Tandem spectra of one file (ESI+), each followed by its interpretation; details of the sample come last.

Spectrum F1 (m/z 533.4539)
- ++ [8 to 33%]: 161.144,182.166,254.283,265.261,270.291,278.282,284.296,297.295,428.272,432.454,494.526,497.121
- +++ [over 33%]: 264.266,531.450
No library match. No formula scored well. Retention 708 s.

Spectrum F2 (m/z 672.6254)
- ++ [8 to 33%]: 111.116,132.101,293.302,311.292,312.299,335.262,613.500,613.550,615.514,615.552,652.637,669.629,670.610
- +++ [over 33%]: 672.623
Tentative composition C42H83NNaO3+. This ion alone may not settle the call. Retention 723 s.

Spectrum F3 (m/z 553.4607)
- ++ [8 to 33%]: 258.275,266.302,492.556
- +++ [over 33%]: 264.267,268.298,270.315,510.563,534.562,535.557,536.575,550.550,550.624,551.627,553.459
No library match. No formula scored well. Retention 727 s.

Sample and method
Sample origin: Homo sapiens
Acquired on: maXis
Sample metadata: treatment: culture in medium at set pH; clinical group: cystic fibrosis; dose: pH 8.5; material: cystic fibrosis sputum
Title: WinCF pH Experiment Dec 2015
